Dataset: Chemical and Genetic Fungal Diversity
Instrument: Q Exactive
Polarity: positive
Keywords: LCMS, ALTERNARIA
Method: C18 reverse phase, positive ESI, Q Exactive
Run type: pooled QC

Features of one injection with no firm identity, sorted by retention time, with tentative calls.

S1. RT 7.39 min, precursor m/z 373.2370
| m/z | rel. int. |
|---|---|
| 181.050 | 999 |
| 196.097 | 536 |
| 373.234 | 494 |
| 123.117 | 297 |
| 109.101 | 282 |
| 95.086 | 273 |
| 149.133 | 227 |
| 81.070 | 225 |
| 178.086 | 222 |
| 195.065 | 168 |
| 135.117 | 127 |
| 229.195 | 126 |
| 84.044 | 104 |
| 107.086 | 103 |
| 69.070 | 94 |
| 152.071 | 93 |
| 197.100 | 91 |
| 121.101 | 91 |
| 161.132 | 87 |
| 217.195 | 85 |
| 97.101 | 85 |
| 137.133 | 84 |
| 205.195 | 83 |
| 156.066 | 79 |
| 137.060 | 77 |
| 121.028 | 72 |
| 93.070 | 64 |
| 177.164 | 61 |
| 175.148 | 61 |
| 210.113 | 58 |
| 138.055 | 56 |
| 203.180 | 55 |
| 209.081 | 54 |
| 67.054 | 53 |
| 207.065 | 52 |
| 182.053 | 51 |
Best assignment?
Ion C23H33O4+, likely [M+H]+ of C23H32O4; structure open. A better scan would help confirm this.
Assigned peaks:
67.054 = C5H7+
69.070 = C5H9+
81.070 = C6H9+
93.070 = C7H9+
95.086 = C7H11+
97.101 = C7H13+
107.086 = C8H11+
109.101 = C8H13+
121.028 = C7H5O2+
121.101 = C9H13+
123.117 = C9H15+
135.117 = C10H15+
137.060 = C8H9O2+
137.133 = C10H17+
149.133 = C11H17+
161.132 = C12H17+
175.148 = C13H19+
177.164 = C13H21+
181.050 = C9H9O4+
195.065 = C10H11O4+
203.180 = C15H23+
205.195 = C15H25+
207.065 = C11H11O4+
209.081 = C11H13O4+
217.195 = C16H25+
229.195 = C17H25+
373.234 = precursor

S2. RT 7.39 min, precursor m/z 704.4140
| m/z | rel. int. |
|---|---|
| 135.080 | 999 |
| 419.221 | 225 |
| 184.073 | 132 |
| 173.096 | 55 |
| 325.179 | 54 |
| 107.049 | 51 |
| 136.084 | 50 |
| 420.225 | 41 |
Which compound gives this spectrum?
[M+NH4]+ of C42H54O8, probably CCCCOCCOCC(O)COc1ccc(C(C)(C)c2ccc(OCC(O)COc3ccc(C(C)(C)c4ccc(O)cc4)cc3)cc2)cc1.
Possible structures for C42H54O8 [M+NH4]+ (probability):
0.74 CCCCOCCOCC(O)COc1ccc(C(C)(C)c2ccc(OCC(O)COc3ccc(C(C)(C)c4ccc(O)cc4)cc3)cc2)cc1
0.26 none of these
Assigned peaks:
107.049 = C7H7O+
135.080 = C9H11O+ (*C(C)(C)c1ccc(O)cc1)
173.096 = C12H13O+
184.073 = C9H12O4+•
325.179 = C21H25O3+
419.221 = C27H31O4+

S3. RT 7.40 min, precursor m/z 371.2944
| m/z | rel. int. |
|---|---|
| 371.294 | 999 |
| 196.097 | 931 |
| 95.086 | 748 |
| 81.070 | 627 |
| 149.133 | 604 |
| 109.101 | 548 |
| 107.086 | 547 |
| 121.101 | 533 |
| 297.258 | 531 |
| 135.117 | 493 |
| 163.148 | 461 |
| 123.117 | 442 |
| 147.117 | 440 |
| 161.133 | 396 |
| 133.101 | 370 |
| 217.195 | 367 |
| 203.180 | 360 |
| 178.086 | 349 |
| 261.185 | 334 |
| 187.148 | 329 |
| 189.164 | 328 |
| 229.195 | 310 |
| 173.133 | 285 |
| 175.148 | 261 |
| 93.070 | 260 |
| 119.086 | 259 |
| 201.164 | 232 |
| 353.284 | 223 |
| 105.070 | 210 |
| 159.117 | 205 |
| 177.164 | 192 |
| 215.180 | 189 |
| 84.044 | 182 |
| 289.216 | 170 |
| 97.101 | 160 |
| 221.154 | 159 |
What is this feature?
Composition C25H39O2+; not identified further.
Assigned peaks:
81.070 = C6H9+
93.070 = C7H9+
95.086 = C7H11+
97.101 = C7H13+
105.070 = C8H9+
107.086 = C8H11+
109.101 = C8H13+
119.086 = C9H11+
121.101 = C9H13+
123.117 = C9H15+
133.101 = C10H13+
135.117 = C10H15+
147.117 = C11H15+
149.133 = C11H17+
159.117 = C12H15+
161.133 = C12H17+
163.148 = C12H19+
173.133 = C13H17+
175.148 = C13H19+
177.164 = C13H21+
187.148 = C14H19+
189.164 = C14H21+
201.164 = C15H21+
203.180 = C15H23+
215.180 = C16H23+
217.195 = C16H25+
221.154 = C14H21O2+
229.195 = C17H25+
261.185 = C17H25O2+
289.216 = C19H29O2+
297.258 = C22H33+
353.284 = C25H37O+
371.294 = precursor

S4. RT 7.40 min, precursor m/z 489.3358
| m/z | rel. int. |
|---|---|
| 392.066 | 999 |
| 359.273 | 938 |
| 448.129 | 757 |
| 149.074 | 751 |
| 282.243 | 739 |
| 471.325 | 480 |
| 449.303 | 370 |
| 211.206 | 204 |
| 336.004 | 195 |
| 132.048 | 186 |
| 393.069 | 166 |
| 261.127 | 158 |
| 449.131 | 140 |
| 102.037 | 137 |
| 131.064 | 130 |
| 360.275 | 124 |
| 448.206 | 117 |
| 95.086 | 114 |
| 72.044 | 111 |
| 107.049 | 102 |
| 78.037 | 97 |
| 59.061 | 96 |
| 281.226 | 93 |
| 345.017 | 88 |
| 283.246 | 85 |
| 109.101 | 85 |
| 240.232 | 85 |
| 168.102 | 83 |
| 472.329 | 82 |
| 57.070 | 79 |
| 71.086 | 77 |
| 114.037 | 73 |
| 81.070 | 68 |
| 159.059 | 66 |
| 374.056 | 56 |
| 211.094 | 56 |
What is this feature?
Ion C25H49N2O5S+, likely [M+H]+ of C25H48N2O5S; structure open.
Assigned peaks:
57.070 = C4H9+
59.061 = C2H7N2+
71.086 = C5H11+
72.044 = C3H6NO+
78.037 = C2H8NS+
81.070 = C6H9+
95.086 = C7H11+
102.037 = C4H8NS+
107.049 = C7H7O+
109.101 = C8H13+
114.037 = C5H8NS+
131.064 = C5H11N2S+
132.048 = C5H10NOS+
149.074 = C5H13N2OS+
159.059 = C6H11N2OS+
168.102 = C9H14NO2+
211.206 = C14H27O+
240.232 = C15H30NO+
282.243 = C17H32NO2+
359.273 = C19H39N2O2S+
449.303 = C22H45N2O5S+
471.325 = C25H47N2O4S+

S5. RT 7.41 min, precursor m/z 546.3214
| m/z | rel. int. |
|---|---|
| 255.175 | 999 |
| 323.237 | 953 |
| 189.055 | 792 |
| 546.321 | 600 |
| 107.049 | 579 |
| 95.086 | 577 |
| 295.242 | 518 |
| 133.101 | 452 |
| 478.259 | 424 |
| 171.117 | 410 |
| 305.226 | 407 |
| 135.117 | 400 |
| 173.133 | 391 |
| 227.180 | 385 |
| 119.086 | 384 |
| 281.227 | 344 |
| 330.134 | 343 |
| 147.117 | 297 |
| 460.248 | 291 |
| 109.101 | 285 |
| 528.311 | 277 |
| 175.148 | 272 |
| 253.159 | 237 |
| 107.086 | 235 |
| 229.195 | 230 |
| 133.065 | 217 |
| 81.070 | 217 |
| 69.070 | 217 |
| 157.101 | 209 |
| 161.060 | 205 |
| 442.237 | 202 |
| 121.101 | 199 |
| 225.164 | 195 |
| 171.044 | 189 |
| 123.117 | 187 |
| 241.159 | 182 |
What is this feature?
Tentative composition C34H44NO5+.
Assigned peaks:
69.070 = C5H9+
81.070 = C6H9+
95.086 = C7H11+
107.049 = C7H7O+
107.086 = C8H11+
109.101 = C8H13+
119.086 = C9H11+
121.101 = C9H13+
123.117 = C9H15+
133.065 = C9H9O+
133.101 = C10H13+
135.117 = C10H15+
147.117 = C11H15+
157.101 = C12H13+
161.060 = C10H9O2+
171.044 = C11H7O2+
171.117 = C13H15+
173.133 = C13H17+
175.148 = C13H19+
189.055 = C11H9O3+
225.164 = C17H21+
227.180 = C17H23+
229.195 = C17H25+
241.159 = C17H21O+
253.159 = C18H21O+
255.175 = C18H23O+
281.227 = C21H29+
295.242 = C22H31+
305.226 = C23H29+
323.237 = C23H31O+
330.134 = C18H20NO5+
442.237 = C29H32NO3+
460.248 = C29H34NO4+
478.259 = C29H36NO5+
528.311 = C34H42NO4+
546.321 = precursor

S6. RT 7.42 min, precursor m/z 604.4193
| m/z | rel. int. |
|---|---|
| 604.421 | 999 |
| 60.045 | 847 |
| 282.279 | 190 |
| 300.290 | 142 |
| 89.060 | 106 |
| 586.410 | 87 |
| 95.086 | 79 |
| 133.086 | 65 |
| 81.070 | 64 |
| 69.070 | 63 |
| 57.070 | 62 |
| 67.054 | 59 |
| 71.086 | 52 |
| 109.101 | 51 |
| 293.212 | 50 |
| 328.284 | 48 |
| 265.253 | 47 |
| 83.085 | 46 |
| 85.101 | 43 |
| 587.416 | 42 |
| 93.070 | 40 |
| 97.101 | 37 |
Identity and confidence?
Tentative composition C35H58NO7+.
Assigned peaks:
57.070 = C4H9+
60.045 = C2H6NO+
67.054 = C5H7+
69.070 = C5H9+
71.086 = C5H11+
81.070 = C6H9+
83.085 = C6H11+
85.101 = C6H13+
93.070 = C7H9+
95.086 = C7H11+
97.101 = C7H13+
109.101 = C8H13+
265.253 = C18H33O+
282.279 = C18H36NO+
293.212 = C18H29O3+
300.290 = C18H38NO2+
328.284 = C19H38NO3+
586.410 = C35H56NO6+
604.421 = precursor

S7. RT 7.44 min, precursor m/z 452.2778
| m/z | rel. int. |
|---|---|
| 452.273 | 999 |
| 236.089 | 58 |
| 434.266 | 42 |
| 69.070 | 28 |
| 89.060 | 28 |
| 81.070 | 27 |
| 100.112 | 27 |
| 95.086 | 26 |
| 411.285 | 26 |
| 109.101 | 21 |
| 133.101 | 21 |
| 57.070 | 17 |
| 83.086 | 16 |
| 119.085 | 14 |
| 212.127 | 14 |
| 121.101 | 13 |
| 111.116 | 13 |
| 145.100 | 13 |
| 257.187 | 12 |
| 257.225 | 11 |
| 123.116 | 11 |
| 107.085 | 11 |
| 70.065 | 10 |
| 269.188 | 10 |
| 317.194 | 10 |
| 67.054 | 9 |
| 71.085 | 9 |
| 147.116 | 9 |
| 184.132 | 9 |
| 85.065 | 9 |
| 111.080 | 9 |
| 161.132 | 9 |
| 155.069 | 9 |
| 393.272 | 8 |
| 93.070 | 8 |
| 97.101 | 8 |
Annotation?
By mass alone: 133.101 C10H13+, 123.116 C9H15+, 121.101 C9H13+, 119.085 C9H11+, 111.116 C8H15+, 109.101 C8H13+, 107.085 C8H11+, 100.112 C6H14N+, 97.101 C7H13+, 95.086 C7H11+, 93.070 C7H9+, 89.060 C4H9O2+, 85.065 C5H9O+, 83.086 C6H11+, 81.070 C6H9+, 71.085 C5H11+, 70.065 C4H8N+, 69.070 C5H9+, 67.054 C5H7+, 57.070 C4H9+. Possible markers: 89.060 (polyethylene glycol unit), 70.065 (proline immonium).

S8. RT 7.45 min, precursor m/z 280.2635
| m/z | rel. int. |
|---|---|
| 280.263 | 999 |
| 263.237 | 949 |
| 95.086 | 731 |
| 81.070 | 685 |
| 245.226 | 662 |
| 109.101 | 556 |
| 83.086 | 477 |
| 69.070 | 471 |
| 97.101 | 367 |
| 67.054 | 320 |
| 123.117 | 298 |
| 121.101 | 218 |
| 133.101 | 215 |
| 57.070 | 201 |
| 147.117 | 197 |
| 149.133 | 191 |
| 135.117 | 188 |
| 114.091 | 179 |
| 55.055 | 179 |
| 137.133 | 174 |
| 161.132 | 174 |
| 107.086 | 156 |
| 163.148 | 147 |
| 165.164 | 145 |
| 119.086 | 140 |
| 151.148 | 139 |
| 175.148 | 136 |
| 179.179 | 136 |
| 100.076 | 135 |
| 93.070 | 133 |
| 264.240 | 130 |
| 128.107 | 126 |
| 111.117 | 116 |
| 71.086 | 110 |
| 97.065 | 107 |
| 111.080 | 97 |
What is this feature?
Tentatively the lipid FA 18:2 amide (C18H33NO, [M+H]+).
Assigned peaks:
55.055 = C4H7+
57.070 = C4H9+
67.054 = C5H7+
69.070 = C5H9+
71.086 = C5H11+
81.070 = C6H9+
83.086 = C6H11+
93.070 = C7H9+
95.086 = C7H11+
97.065 = C6H9O+
97.101 = C7H13+
100.076 = C5H10NO+
107.086 = C8H11+
109.101 = C8H13+
111.080 = C7H11O+
111.117 = C8H15+
114.091 = C6H12NO+
119.086 = C9H11+
121.101 = C9H13+
123.117 = C9H15+
128.107 = C7H14NO+
133.101 = C10H13+
135.117 = C10H15+
137.133 = C10H17+
147.117 = C11H15+
149.133 = C11H17+
151.148 = C11H19+
163.148 = C12H19+
165.164 = C12H21+
179.179 = C13H23+
245.226 = C18H29+
263.237 = C18H31O+
280.263 = precursor

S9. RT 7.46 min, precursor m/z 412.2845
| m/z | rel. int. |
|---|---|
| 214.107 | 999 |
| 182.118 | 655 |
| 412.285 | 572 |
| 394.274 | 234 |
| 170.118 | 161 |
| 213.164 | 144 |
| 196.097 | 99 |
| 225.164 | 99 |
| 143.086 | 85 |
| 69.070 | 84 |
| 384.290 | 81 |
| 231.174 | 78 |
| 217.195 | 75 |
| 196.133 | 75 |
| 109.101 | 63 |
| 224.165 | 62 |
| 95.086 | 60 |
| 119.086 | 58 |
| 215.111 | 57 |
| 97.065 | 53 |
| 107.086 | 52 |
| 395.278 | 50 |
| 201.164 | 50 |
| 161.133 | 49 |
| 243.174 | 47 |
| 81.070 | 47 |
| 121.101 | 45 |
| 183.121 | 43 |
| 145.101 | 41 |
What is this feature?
Composition C26H38NO3+; not identified further. Likely class: Prenol lipids.
Assigned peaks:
69.070 = C5H9+
81.070 = C6H9+
95.086 = C7H11+
97.065 = C6H9O+
107.086 = C8H11+
109.101 = C8H13+
119.086 = C9H11+
121.101 = C9H13+
143.086 = C11H11+
145.101 = C11H13+
161.133 = C12H17+
170.118 = C9H16NO2+
182.118 = C10H16NO2+
196.097 = C10H14NO3+
196.133 = C11H18NO2+
201.164 = C15H21+
213.164 = C16H21+
217.195 = C16H25+
224.165 = C13H22NO2+
225.164 = C17H21+
231.174 = C16H23O+
243.174 = C17H23O+
384.290 = C25H38NO2+
394.274 = C26H36NO2+
412.285 = precursor

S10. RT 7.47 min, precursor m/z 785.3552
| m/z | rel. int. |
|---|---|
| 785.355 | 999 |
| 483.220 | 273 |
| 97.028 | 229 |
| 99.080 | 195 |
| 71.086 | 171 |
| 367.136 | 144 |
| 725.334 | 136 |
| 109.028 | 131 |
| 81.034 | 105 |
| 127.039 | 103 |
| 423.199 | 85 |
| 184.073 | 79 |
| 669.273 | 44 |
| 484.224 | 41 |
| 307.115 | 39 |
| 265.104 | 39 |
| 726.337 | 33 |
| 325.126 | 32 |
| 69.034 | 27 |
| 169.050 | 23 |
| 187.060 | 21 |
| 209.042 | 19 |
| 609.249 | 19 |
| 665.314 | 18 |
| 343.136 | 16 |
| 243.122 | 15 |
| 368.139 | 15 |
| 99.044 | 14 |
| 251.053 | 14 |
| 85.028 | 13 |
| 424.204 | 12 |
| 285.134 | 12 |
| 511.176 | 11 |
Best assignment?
Tentative composition C36H58NaO17+.
Assigned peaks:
69.034 = C4H5O+
71.086 = C5H11+
81.034 = C5H5O+
85.028 = C4H5O2+
97.028 = C5H5O2+
99.044 = C5H7O2+
99.080 = C6H11O+
109.028 = C6H5O2+
127.039 = C6H7O3+
169.050 = C8H9O4+
184.073 = C9H12O4+•
187.060 = C8H11O5+
209.042 = C8H10NaO5+
243.122 = C12H19O5+
251.053 = C10H12NaO6+
265.104 = C12H18NaO5+
285.134 = C14H21O6+
307.115 = C14H20NaO6+
325.126 = C14H22NaO7+
343.136 = C14H24NaO8+
367.136 = C16H24NaO8+
423.199 = C20H32NaO8+
483.220 = C22H36NaO10+
665.314 = C32H50NaO13+
669.273 = C30H46NaO15+
725.334 = C34H54NaO15+
785.355 = precursor

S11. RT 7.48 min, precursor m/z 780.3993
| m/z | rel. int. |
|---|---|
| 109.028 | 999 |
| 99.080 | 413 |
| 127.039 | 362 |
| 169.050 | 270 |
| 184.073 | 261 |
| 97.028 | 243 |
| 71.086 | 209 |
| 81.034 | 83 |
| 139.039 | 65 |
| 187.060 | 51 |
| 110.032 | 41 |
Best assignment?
Tentative composition C36H62NO17+.
Assigned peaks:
71.086 = C5H11+
81.034 = C5H5O+
97.028 = C5H5O2+
99.080 = C6H11O+
109.028 = C6H5O2+
127.039 = C6H7O3+
139.039 = C7H7O3+
169.050 = C8H9O4+
184.073 = C9H12O4+•
187.060 = C8H11O5+

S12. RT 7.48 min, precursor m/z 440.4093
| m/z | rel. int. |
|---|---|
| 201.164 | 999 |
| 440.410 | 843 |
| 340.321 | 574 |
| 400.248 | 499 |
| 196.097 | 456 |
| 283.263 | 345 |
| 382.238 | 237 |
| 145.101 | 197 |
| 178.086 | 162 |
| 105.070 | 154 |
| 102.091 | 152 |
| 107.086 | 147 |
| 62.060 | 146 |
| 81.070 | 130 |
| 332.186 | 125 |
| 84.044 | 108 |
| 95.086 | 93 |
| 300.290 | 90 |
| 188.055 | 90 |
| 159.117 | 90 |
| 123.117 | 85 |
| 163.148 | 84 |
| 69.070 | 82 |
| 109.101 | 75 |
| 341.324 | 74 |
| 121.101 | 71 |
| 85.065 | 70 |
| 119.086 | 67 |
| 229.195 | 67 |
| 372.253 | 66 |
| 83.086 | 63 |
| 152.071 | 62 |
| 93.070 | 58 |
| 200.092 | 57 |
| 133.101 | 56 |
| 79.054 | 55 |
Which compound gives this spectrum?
Tentative composition C27H54NO3+.
Possible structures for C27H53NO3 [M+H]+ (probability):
0.14 CCCCCCCCCCCCCCCC(=O)OCCN1C(C)(C)CC(O)CC1(C)C (in silico)
0.86 none of these
Assigned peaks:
62.060 = C2H8NO+
69.070 = C5H9+
79.054 = C6H7+
81.070 = C6H9+
83.086 = C6H11+
84.044 = C4H6NO+
85.065 = C5H9O+
93.070 = C7H9+
95.086 = C7H11+
102.091 = C5H12NO+
105.070 = C8H9+
107.086 = C8H11+
109.101 = C8H13+
119.086 = C9H11+
121.101 = C9H13+
123.117 = C9H15+
133.101 = C10H13+
145.101 = C11H13+
159.117 = C12H15+
163.148 = C12H19+
201.164 = C15H21+
229.195 = C17H25+
283.263 = C18H35O2+
300.290 = C18H38NO2+
340.321 = C21H42NO2+
440.410 = precursor

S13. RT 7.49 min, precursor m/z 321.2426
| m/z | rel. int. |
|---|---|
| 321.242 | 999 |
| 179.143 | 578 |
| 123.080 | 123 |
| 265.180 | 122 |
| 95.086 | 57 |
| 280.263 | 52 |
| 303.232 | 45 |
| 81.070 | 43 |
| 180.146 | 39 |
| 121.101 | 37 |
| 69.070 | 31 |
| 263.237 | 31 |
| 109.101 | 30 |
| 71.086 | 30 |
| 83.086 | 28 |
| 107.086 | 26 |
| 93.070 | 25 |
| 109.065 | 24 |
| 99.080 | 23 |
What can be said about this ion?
Tentatively the lipid FA 20:4;O (C20H32O3, [M+H]+).
Assigned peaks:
69.070 = C5H9+
71.086 = C5H11+
81.070 = C6H9+
83.086 = C6H11+
93.070 = C7H9+
95.086 = C7H11+
99.080 = C6H11O+
107.086 = C8H11+
109.065 = C7H9O+
109.101 = C8H13+
121.101 = C9H13+
123.080 = C8H11O+
179.143 = C12H19O+
263.237 = C18H31O+
265.180 = C16H25O3+
303.232 = C20H31O2+
321.242 = precursor

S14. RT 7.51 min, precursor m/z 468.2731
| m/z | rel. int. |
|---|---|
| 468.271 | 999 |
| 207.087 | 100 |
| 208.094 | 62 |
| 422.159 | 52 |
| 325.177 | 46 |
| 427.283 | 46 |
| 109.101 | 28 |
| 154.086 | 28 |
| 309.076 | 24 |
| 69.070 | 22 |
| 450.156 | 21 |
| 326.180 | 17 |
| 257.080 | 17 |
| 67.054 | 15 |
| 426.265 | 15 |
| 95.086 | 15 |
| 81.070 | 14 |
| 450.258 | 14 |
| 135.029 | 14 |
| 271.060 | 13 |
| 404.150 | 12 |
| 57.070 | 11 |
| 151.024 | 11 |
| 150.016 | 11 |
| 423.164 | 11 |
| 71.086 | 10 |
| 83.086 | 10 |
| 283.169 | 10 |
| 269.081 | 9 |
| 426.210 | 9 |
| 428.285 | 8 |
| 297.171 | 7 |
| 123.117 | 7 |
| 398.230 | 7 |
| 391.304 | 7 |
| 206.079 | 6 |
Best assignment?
Tentative composition C26H39NNaO5+. A better scan would help confirm this.
Assigned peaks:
57.070 = C4H9+
67.054 = C5H7+
69.070 = C5H9+
71.086 = C5H11+
81.070 = C6H9+
83.086 = C6H11+
95.086 = C7H11+
109.101 = C8H13+
123.117 = C9H15+
135.029 = C4H7O5+
150.016 = C5H5NNaO3+
154.086 = C8H12NO2+
206.079 = C9H13NNaO3+
208.094 = C9H15NNaO3+
257.080 = C15H13O4+
283.169 = C19H23O2+
297.171 = C16H25O5+
325.177 = C19H26NaO3+
398.230 = C22H33NNaO4+
426.265 = C26H36NO4+
468.271 = precursor

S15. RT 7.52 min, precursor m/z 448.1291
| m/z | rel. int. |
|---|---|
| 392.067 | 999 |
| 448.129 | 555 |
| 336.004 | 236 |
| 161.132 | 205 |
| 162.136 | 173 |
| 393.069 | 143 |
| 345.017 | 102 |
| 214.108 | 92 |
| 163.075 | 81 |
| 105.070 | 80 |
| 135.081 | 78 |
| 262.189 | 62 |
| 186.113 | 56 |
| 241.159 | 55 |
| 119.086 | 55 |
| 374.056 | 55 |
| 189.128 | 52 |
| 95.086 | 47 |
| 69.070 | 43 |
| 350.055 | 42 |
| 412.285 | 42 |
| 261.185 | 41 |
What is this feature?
Mass differences fit C4H8 to 392.067. By mass alone: 161.132 C12H17+, 135.081 C9H11O+, 119.086 C9H11+, 105.070 C8H9+.

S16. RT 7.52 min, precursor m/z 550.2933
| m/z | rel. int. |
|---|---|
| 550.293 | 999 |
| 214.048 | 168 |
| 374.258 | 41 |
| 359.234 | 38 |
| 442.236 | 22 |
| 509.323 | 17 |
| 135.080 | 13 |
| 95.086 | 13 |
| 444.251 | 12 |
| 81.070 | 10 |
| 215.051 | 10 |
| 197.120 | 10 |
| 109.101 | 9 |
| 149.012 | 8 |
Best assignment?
Tentative composition C34H41NNaO4+.
Assigned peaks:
81.070 = C6H9+
95.086 = C7H11+
109.101 = C8H13+
135.080 = C9H11O+
214.048 = C10H9NNaO3+
359.234 = C24H32NaO+
374.258 = C25H35NaO+•
442.236 = C27H33NNaO3+
444.251 = C27H35NNaO3+
550.293 = precursor
